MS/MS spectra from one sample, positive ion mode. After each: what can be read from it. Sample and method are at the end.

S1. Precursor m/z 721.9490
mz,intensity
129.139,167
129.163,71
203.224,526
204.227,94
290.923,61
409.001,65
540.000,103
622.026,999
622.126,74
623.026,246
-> Low-mass fragments fit 129.163 C9H21+, 129.139 C7H17N2+. No formula scored well. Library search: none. RT = 0.2 min

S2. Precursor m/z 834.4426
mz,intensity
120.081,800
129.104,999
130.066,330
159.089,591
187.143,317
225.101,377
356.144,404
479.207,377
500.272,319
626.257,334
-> Low-mass fragments fit 130.066 C9H8N+, 120.081 C8H10N+. No formula scored well. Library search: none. RT = 6.8 min

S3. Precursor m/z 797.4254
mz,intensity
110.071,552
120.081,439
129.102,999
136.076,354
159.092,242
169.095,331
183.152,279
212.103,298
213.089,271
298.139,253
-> Low-mass fragments fit 120.081 C8H10N+. No formula scored well. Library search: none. RT = 6.9 min

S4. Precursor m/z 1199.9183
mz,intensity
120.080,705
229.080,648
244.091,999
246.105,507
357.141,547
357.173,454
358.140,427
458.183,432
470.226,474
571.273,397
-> Low-mass fragments fit 120.080 C8H10N+. No formula scored well. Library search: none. RT = 7.1 min

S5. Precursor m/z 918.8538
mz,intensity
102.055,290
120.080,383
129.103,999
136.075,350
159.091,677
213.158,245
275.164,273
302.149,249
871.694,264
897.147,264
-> Low-mass fragments fit 129.103 C6H13N2O+, 120.080 C8H10N+, 102.055 C4H8NO2+. No formula scored well. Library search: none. RT = 7.1 min

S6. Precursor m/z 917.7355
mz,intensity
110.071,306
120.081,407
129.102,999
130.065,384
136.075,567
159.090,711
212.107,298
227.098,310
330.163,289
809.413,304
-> Low-mass fragments fit 130.065 C9H8N+, 120.081 C8H10N+. No formula scored well. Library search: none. RT = 7.2 min

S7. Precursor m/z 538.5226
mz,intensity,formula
252.268,135,C17H34N+
264.269,999,C18H34N+
265.273,266,
266.277,135,
282.279,543,C18H36NO+
283.278,100,
284.283,97,
332.155,61,
520.499,72,
522.519,66,
-> Probably Cer 34:1;O2, C34H67NO3, as [M+H]+. This scan alone may not settle the call. (p = 0.80). RT = 14.3 min

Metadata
Source: Homo sapiens
Mass spectrometer: maXis
Method: aqueous extract, maXis
Material: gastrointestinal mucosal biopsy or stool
Title: Human dataset
Tags: Human, Gastrointestinal tract
Accession: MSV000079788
